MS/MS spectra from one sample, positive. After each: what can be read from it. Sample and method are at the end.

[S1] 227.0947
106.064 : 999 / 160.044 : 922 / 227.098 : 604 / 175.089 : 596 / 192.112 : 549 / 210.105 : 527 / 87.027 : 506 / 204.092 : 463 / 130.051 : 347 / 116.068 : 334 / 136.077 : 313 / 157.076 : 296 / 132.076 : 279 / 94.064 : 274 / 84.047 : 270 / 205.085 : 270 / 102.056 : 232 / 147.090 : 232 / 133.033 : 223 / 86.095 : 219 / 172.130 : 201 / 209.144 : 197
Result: Small ions: 86.095 C5H12N+. Formula: undetermined. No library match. tR 2.2 min.

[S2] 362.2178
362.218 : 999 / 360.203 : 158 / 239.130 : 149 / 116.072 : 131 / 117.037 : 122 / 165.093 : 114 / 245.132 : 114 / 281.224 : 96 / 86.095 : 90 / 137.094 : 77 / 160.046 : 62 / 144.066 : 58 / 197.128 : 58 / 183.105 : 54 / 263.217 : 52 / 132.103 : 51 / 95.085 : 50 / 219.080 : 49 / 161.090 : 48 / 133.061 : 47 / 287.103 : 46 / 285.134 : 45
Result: Ion formula probably C17H32NO7+. The call may need more than this one scan. tR 2.2 min.

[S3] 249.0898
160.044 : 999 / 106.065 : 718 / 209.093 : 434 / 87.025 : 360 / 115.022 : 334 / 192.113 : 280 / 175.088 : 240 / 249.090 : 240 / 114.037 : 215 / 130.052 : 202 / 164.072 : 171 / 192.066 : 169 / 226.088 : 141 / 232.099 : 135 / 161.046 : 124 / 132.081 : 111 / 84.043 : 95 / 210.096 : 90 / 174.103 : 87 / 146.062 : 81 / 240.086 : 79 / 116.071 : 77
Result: Losses from the precursor: C2H2O3 to 175.088. Small ions: 132.081 C9H10N+, 116.071 C5H10NO2+. Formula: undetermined. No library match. tR 2.2 min.

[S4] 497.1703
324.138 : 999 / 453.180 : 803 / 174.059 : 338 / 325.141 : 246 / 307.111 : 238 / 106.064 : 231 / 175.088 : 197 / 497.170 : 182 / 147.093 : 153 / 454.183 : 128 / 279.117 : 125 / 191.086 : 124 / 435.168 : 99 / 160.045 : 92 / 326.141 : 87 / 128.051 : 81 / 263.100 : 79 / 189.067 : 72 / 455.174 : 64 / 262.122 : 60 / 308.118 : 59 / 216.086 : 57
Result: Losses from the precursor: CO2 to 453.180. Peaks explained: 453.180 C20H29N4O6S+, 174.059 C7H12NO2S+, 106.064 C7H8N+. Likely formula C21H28N4O8S ([M+H]+, ion C21H29N4O8S+). Likely class: Carboxylic acids and derivatives. Confidence 0.83. tR 2.2 min.
Possible structures for C21H28N4O8S [M+H]+ (probability): 0.15 CC1(C)SC(C(NC(=O)C(NC(=O)CCC(N)C(=O)O)c2ccccc2)C(=O)O)NC1C(=O)O (in silico) | 0.85 other

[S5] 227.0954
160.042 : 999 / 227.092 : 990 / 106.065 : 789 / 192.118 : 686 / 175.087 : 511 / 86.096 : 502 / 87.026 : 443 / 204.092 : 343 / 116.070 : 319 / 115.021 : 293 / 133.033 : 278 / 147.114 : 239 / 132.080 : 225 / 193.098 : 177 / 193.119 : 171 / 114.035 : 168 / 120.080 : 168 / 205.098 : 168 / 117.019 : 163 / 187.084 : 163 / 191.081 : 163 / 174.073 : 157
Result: Small ions: 106.065 C7H8N+, 86.096 C5H12N+. Formula: undetermined. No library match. tR 2.2 min.

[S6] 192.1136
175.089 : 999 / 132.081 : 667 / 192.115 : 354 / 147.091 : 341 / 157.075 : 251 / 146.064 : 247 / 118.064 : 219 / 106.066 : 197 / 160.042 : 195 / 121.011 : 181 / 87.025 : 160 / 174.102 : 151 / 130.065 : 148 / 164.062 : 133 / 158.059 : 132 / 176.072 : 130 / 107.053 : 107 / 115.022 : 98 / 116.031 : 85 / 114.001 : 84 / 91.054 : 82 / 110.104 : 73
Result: Losses from the precursor: H2O to 174.102, H2O + NH3 to 157.075, CH3NO to 147.091. Ion formula probably C10H14N3O+. This scan alone may not settle the call. tR 2.2 min.

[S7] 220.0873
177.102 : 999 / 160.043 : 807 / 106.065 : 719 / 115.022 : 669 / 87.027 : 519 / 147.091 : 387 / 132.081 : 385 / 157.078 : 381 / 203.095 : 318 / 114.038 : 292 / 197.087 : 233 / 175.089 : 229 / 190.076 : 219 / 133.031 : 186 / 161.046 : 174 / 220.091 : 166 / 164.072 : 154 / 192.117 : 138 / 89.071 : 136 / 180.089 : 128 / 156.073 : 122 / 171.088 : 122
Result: Losses from the precursor: CH2O to 190.076, CH2O2 + H2O to 156.073. Small ions: 89.071 C3H9N2O+. Formula: undetermined. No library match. tR 2.2 min.

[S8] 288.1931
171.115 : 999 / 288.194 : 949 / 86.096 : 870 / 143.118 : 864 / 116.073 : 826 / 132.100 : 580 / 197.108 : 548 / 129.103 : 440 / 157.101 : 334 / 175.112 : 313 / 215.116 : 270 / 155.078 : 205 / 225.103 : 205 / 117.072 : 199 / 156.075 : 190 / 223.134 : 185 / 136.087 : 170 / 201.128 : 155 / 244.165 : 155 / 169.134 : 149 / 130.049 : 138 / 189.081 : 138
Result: Likely formula C13H25N3O4 ([M+H]+, ion C13H26N3O4+). This scan alone may not settle the call. Confidence 0.70. tR 2.3 min.
Possible structures for C13H25N3O4 [M+H]+ (probability): 0.09 Ile-Gly-Val, CCC(C)C(N)C(=O)NCC(=O)NC(C(=O)O)C(C)C | 0.05 Gly-Ile-Val, CCC(C)C(NC(=O)CN)C(=O)NC(C(=O)O)C(C)C | 0.04 Gly-Leu-Val, CC(C)CC(NC(=O)CN)C(=O)NC(C(=O)O)C(C)C | 0.03 Leu-Gly-Val, CC(C)CC(N)C(=O)NCC(=O)NC(C(=O)O)C(C)C | 0.79 other

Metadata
Source: Mus musculus
Mass spectrometer: maXis
Study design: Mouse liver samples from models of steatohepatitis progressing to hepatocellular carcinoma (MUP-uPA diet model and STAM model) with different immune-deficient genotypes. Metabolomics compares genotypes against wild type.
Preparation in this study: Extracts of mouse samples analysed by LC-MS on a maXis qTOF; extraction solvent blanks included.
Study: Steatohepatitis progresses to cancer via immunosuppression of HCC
